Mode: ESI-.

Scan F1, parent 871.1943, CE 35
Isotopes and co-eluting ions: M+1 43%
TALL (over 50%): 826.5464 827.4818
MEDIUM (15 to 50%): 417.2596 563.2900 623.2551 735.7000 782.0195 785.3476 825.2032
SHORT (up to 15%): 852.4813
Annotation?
Tentative composition C40H39O22-. Some main peaks are unassigned, so the spectrum may be mixed. Retention time: 2758 s.

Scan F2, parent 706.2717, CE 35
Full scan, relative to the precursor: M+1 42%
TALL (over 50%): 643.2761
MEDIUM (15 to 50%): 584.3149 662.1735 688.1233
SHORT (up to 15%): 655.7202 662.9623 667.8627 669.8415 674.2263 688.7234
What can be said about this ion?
Tentative formulas, best first: C34H44NO15- (18% of fragment height). Retention time: 3606 s.

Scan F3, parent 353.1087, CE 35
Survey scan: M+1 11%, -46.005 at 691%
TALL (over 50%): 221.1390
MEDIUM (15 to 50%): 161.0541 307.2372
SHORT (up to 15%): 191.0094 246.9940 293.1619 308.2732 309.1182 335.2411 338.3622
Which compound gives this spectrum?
Tentative formulas, best first: C13H21O11- (23% of fragment height). Neutral losses: CO2 to 309.1182. Retention time: 1973 s.

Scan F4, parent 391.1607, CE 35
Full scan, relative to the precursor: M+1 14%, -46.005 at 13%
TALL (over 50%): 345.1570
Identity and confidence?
Tentative composition C17H27O10-. This scan alone may not settle the call. Retention time: 2387 s.

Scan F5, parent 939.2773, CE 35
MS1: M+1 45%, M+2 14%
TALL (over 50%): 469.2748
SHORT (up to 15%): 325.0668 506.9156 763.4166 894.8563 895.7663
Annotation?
Tentative composition C42H51O24-. Retention time: 2699 s.

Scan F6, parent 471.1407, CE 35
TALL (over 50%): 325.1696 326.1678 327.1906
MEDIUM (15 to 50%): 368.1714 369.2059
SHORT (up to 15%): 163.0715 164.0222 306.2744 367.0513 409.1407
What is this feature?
Tentative composition C21H25O12-. The selected precursor is its M+2 isotope peak. Retention time: 2709 s.

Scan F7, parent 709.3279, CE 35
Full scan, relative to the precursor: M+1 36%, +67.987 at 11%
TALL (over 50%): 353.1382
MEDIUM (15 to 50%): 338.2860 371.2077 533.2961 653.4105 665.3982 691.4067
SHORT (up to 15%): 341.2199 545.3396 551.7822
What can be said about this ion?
Tentative composition C32H53O17-. Retention time: 2414 s.

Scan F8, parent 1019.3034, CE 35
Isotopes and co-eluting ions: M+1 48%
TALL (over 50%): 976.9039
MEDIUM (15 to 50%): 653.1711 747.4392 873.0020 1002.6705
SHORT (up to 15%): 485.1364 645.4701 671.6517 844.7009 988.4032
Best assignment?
Tentative composition C47H55O25-. Some main peaks are unassigned, so the spectrum may be mixed. Retention time: 3189 s.

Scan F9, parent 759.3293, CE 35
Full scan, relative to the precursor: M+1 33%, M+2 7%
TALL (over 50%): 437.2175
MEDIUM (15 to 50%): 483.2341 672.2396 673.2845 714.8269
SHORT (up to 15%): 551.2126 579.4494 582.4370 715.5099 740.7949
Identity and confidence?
Tentative formulas, best first: C45H47N2O9- (53% of fragment height). Retention time: 2434 s.

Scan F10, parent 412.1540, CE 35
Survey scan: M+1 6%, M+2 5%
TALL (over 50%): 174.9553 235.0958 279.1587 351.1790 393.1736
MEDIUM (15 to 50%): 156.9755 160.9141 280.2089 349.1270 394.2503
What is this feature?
Tentative composition C16H27O12-. The selected precursor is its M+1 isotope peak. Retention time: 1828 s.

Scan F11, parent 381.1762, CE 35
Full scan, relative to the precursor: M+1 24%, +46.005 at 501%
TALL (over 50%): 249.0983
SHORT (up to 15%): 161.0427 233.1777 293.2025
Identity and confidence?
Tentative composition C16H29O10-. Retention time: 2332 s.

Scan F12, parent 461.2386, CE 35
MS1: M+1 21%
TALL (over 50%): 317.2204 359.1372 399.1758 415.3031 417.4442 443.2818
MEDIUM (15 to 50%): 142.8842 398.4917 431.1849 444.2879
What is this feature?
Tentative composition C22H37O10-. Some main peaks are unassigned, so the spectrum may be mixed. Retention time: 3623 s.

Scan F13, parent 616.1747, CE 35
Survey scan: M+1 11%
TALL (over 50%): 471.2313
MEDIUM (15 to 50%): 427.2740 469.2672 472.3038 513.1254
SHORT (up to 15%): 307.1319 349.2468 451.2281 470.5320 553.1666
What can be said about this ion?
Tentative composition C30H31O14-. The selected precursor is its M+1 isotope peak. Retention time: 3501 s.

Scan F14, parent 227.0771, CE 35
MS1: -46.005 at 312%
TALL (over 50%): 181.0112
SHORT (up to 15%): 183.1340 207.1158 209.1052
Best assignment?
Composition C7H15O8-; not identified further. This ion alone may not settle the call. Some main peaks are unassigned, so the spectrum may be mixed. Retention time: 3663 s.

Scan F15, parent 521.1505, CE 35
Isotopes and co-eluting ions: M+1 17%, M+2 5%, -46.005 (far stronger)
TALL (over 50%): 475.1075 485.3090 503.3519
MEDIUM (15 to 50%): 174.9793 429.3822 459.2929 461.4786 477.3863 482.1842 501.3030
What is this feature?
Tentative composition C21H29O15-. This ion alone may not settle the call. Some main peaks are unassigned, so the spectrum may be mixed. Retention time: 1821 s.

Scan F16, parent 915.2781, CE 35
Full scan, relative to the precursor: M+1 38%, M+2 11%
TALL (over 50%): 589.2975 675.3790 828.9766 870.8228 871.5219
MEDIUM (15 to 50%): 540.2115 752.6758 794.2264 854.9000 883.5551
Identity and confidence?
Tentative composition C40H51O24-. Some main peaks are unassigned, so the spectrum may be mixed. Retention time: 2520 s.

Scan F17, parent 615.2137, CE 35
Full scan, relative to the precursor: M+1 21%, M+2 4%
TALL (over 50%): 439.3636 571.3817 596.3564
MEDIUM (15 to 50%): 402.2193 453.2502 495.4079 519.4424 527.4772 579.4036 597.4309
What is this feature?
Tentative composition C24H39O18-. Some main peaks are unassigned, so the spectrum may be mixed. Retention time: 1880 s.

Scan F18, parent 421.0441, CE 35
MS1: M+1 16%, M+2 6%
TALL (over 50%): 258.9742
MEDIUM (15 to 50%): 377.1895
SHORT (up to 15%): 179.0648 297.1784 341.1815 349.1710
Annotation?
Tentative formulas, best first: C15H17O12S- (39% of fragment height). Retention time: 1801 s.

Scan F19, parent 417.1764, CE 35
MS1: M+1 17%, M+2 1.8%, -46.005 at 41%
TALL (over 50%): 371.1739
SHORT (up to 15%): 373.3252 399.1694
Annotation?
Tentative formulas, best first: C20H25N4O6- (59% of fragment height). Retention time: 2830 s.

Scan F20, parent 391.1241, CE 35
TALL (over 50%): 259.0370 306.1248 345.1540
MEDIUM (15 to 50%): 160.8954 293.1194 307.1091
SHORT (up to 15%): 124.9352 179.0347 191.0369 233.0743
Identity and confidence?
Tentative composition C16H23O11-. This ion alone may not settle the call. Some main peaks are unassigned, so the spectrum may be mixed. The spectrum may be mixed. Retention time: 1890 s.

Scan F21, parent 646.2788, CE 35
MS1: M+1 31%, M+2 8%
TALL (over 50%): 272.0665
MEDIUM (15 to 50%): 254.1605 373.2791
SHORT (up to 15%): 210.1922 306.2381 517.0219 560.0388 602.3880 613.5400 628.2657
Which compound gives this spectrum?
Tentative formulas, best first: C33H45NO10P- (55% of fragment height). The first would be C33H46NO10P as [M-H]-. Retention time: 3571 s.

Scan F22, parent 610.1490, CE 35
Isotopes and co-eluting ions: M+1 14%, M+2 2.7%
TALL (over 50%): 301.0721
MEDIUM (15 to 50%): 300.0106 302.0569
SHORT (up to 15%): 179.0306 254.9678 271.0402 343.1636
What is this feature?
Tentative composition C27H29O16-. The selected precursor is its M+1 isotope peak. Retention time: 2533 s.

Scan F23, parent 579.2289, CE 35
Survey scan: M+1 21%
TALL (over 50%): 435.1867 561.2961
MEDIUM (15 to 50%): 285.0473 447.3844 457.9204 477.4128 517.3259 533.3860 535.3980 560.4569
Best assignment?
Tentative composition C25H39O15-. Some main peaks are unassigned, so the spectrum may be mixed. Retention time: 3236 s.

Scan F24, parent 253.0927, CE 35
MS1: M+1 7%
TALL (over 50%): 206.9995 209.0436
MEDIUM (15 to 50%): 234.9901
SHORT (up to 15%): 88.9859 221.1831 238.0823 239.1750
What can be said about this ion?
Tentative composition C9H17O8-. Some main peaks are unassigned, so the spectrum may be mixed. Retention time: 1953 s.

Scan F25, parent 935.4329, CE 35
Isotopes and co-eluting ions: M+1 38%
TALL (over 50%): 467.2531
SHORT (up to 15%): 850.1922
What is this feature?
Composition C40H71O24-; not identified further. This ion alone may not settle the call. Retention time: 2848 s.

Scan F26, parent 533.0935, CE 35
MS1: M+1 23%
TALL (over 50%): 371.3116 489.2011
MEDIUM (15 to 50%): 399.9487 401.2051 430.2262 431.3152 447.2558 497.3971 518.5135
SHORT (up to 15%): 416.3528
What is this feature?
Tentative composition C24H21O14-. Some main peaks are unassigned, so the spectrum may be mixed. Retention time: 2815 s.

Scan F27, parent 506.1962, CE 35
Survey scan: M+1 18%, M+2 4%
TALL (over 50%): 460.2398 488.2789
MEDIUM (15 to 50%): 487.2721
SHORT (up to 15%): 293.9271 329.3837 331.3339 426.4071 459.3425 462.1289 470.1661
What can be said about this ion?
Tentative composition C22H33O13-. The selected precursor is its M+1 isotope peak. Retention time: 2376 s.

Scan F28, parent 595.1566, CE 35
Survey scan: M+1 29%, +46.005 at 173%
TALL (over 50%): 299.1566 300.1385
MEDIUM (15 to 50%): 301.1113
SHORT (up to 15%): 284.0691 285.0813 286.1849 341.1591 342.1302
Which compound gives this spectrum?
Tentative composition C27H29O15-. The selected precursor is its M+2 isotope peak. Retention time: 2790 s.

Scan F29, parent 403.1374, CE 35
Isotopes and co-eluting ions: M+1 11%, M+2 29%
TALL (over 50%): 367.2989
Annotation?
Tentative composition C15H28ClO10-. This ion alone may not settle the call. Some main peaks are unassigned, so the spectrum may be mixed. Retention time: 2054 s.

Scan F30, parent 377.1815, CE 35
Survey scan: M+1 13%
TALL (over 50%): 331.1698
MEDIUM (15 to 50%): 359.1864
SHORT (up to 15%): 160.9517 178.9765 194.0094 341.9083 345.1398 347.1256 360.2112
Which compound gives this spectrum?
Tentative composition C17H29O9-. Some main peaks are unassigned, so the spectrum may be mixed. Retention time: 2472 s.

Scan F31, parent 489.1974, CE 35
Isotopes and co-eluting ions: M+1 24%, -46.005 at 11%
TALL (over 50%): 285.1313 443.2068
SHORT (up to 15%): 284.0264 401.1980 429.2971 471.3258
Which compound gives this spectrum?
Tentative composition C20H34NaO12-. This ion alone may not settle the call. Retention time: 2981 s.

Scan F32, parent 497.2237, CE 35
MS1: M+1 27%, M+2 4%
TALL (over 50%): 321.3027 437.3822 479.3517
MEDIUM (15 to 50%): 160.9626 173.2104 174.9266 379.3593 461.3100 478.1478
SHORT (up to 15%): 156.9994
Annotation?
Tentative composition C21H37O13-. This scan alone may not settle the call. Some main peaks are unassigned, so the spectrum may be mixed. Retention time: 2281 s.

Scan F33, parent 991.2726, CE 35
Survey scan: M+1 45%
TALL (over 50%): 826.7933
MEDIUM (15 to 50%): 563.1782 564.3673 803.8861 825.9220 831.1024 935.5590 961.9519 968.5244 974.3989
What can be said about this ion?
Tentative composition C45H51O25-. Some main peaks are unassigned, so the spectrum may be mixed. Retention time: 2744 s.

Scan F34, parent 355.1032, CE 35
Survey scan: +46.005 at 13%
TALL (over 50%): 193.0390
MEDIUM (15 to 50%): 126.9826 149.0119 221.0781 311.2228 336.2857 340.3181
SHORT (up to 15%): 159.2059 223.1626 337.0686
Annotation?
Tentative composition C16H19O9-. Some main peaks are unassigned, so the spectrum may be mixed. Retention time: 2608 s.

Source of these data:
Listed for the study as a whole: Petroselinum crispum, blank sample
Acquired on: LTQ-FT (Thermo Fisher Scientific)
Run details: tissue: shoot; cultivar: Paramount; treatment: cultivation shelf grown
Title: LC-MS analysis of parsley
